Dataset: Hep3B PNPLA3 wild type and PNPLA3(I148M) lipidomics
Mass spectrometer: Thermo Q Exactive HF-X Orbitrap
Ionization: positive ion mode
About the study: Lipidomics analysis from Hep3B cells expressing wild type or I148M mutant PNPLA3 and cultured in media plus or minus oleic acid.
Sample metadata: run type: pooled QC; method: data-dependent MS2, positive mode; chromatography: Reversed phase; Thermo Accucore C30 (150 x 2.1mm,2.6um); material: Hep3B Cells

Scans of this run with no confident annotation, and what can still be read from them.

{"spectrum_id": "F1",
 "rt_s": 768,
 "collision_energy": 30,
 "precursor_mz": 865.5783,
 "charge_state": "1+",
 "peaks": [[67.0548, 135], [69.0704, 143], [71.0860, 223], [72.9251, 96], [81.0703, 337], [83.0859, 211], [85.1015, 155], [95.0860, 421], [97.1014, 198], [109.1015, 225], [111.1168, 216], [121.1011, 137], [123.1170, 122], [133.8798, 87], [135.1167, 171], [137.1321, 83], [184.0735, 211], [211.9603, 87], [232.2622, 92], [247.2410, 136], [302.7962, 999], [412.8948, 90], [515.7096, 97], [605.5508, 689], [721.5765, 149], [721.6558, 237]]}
Ion formula probably C45H86O13P+. Confidence 0.57.
Fragment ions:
  67.0548 C5H7+
  69.0704 C5H9+
  71.0860 C5H11+
  81.0703 C6H9+
  83.0859 C6H11+
  85.1015 C6H13+
  95.0860 C7H11+
  97.1014 C7H13+
  109.1015 C8H13+
  111.1168 C8H15+
  121.1011 C9H13+
  123.1170 C9H15+
  135.1167 C10H15+
  137.1321 C10H17+
  184.0735 C9H12O4+•
  605.5508 C39H73O4+
  721.5765 C40H82O8P+

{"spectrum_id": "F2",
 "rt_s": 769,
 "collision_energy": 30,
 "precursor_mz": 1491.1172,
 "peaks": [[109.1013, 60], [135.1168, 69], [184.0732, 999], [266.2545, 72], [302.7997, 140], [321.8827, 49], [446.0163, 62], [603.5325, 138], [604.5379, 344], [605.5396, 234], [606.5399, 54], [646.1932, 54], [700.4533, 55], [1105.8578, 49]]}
Unassigned.

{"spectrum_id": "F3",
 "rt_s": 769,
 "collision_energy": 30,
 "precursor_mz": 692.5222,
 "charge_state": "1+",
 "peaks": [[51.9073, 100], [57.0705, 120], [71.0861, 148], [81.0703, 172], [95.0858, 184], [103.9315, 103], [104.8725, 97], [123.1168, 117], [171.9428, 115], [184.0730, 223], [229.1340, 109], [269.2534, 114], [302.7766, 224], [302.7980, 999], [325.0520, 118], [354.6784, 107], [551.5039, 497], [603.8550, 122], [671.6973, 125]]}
Ion formula C37H75NO8P+; adduct and structure open. Much of the strong signal is not assigned to this ion.

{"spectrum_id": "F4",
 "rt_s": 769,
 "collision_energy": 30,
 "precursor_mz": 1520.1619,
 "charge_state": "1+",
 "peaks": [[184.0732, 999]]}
Likely the lipid PC 34:1 (C42H82NO8P, [2M+H]+). Another ion of the same compound would help confirm this. Confidence 0.84.
Fragment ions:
  184.0732 C5H15NO4P+

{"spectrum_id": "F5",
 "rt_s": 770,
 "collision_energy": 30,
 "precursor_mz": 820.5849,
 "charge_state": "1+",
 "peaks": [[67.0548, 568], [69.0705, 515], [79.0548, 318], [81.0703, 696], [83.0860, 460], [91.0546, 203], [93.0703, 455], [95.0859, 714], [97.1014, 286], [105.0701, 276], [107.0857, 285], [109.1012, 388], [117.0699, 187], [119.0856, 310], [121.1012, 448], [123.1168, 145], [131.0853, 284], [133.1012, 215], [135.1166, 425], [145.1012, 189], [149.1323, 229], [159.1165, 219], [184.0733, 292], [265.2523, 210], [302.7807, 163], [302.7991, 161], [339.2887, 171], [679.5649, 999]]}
Ion formula C47H83NO8P+; adduct and structure open. Confidence 0.99.
Fragment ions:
  67.0548 C5H7+
  69.0705 C5H9+
  79.0548 C6H7+
  81.0703 C6H9+
  83.0860 C6H11+
  91.0546 C7H7+
  93.0703 C7H9+
  95.0859 C7H11+
  97.1014 C7H13+
  105.0701 C8H9+
  107.0857 C8H11+
  109.1012 C8H13+
  117.0699 C9H9+
  119.0856 C9H11+
  121.1012 C9H13+
  123.1168 C9H15+
  131.0853 C10H11+
  133.1012 C10H13+
  135.1166 C10H15+
  145.1012 C11H13+
  149.1323 C11H17+
  159.1165 C12H15+
  184.0733 C5H15NO4P+
  265.2523 C18H33O+

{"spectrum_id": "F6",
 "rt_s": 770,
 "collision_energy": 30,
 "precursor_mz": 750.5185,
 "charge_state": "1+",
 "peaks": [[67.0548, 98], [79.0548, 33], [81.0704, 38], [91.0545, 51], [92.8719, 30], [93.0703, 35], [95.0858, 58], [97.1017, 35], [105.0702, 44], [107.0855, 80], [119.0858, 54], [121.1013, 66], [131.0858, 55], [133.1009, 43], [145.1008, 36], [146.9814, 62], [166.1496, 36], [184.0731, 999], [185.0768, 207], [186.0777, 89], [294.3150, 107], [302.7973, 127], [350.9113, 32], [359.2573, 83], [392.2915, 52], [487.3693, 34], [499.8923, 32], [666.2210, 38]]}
No annotation.

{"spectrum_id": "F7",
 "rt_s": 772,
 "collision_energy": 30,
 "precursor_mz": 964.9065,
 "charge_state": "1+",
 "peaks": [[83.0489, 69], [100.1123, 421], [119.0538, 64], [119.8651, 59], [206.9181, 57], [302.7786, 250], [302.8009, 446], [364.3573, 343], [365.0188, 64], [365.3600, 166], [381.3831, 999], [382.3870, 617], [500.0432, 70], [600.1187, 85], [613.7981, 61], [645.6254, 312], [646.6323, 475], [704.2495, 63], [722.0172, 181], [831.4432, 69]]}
Not annotated.

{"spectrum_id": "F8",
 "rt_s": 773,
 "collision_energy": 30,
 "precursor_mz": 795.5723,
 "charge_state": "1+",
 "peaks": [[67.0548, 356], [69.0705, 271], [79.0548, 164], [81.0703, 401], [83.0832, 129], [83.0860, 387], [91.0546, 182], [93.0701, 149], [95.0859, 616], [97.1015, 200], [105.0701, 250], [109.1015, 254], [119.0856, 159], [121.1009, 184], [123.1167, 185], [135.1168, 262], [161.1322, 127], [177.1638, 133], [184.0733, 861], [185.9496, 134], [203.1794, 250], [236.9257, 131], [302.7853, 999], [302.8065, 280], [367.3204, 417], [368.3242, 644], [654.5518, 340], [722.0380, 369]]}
No confident match or formula.

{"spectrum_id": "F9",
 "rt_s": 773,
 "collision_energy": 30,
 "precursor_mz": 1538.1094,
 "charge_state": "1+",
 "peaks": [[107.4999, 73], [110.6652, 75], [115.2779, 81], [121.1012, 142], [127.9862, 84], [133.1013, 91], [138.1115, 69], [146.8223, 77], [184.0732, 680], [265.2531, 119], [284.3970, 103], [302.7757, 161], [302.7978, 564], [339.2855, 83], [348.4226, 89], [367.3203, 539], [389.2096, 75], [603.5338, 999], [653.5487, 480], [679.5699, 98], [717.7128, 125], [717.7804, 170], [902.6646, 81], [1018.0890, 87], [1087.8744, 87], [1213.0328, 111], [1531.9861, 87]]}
Ion formula C84H160N2NaO16P2+; adduct and structure open. Another ion of the same compound would help confirm this. Much of the strong signal is not assigned to this ion.

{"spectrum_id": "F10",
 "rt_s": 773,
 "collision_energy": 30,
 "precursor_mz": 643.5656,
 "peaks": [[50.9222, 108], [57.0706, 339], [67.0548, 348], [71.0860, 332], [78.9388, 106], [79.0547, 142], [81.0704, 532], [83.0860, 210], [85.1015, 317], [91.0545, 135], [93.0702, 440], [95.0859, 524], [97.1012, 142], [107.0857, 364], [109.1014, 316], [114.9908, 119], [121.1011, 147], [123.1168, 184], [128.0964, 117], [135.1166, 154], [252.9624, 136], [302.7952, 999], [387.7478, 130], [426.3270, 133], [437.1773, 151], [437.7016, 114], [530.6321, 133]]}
Unknown.

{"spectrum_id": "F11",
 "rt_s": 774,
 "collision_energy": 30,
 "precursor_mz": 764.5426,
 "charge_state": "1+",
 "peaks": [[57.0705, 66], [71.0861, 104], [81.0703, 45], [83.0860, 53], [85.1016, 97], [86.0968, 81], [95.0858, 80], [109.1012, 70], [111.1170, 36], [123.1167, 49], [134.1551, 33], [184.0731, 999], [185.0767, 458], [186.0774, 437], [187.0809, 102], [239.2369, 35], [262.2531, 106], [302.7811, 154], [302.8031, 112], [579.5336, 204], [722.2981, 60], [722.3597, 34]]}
Likely the lipid PS 34:0 (C40H78NO10P, [M+H]+). Confidence 0.79.
Fragment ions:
  57.0705 C4H9+
  71.0861 C5H11+
  81.0703 C6H9+
  83.0860 C6H11+
  85.1016 C6H13+
  86.0968 C5H12N+
  95.0858 C7H11+
  109.1012 C8H13+
  123.1167 C9H15+
  184.0731 C5H15NO4P+
  186.0774 C8H12NO4+
  262.2531 C18H32N+

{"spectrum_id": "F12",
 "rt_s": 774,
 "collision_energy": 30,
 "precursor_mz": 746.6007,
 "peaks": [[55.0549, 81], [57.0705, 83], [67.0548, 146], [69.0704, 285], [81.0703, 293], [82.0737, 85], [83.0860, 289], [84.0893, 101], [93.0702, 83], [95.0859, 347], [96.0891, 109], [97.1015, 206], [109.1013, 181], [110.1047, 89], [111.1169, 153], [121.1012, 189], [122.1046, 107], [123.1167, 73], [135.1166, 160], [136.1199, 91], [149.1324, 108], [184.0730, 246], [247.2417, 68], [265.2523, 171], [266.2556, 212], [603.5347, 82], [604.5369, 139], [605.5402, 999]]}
Unassigned. The spectrum may be mixed.

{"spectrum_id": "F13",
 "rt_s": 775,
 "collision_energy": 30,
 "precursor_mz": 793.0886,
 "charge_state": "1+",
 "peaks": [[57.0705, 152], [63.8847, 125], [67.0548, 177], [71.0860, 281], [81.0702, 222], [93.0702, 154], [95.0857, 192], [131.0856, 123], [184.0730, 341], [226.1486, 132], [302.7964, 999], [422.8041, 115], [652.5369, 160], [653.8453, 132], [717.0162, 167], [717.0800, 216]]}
Not annotated.

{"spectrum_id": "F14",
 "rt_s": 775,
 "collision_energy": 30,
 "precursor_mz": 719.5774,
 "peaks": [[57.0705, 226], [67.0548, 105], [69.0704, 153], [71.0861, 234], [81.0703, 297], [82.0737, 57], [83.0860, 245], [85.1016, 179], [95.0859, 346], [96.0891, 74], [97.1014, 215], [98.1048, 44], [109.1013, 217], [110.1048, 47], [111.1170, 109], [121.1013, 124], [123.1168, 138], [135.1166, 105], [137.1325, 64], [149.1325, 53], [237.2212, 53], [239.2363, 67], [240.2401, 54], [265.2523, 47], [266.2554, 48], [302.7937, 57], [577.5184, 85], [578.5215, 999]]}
No annotation. The spectrum may be mixed.

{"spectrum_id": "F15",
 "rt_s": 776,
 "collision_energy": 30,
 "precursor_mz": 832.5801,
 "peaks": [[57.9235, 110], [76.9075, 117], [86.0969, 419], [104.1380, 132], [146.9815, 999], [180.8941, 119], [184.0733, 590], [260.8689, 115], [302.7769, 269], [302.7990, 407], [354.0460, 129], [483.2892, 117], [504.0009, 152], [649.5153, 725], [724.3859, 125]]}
Ion formula C46H84NNaO8P+; adduct and structure open. Another ion of the same compound would help confirm this.

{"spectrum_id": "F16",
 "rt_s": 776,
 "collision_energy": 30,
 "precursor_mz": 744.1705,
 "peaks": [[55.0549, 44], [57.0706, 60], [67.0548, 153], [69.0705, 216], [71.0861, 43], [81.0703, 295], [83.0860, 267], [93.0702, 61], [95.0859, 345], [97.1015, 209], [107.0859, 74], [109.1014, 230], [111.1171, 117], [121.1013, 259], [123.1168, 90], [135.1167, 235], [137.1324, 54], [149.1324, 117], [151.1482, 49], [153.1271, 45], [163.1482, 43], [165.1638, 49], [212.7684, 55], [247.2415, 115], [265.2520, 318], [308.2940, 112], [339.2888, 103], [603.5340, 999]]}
Unknown. The spectrum may be mixed.

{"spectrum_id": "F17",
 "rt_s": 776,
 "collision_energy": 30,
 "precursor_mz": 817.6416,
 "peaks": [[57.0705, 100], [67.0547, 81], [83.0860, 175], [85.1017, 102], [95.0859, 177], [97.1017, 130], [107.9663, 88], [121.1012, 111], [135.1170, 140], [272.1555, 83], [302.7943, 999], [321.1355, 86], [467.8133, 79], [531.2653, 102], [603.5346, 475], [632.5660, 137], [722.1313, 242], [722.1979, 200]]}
Unassigned. The spectrum may be mixed.

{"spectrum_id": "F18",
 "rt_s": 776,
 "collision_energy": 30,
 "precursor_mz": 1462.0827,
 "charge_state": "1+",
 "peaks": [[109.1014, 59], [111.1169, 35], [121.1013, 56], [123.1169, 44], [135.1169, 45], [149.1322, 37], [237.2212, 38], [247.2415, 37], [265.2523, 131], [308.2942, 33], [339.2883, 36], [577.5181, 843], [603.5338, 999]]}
No annotation.

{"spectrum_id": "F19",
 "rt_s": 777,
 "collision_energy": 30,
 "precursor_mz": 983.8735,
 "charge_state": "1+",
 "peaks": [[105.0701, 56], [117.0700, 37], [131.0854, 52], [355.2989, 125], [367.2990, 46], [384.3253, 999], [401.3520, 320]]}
No annotation.
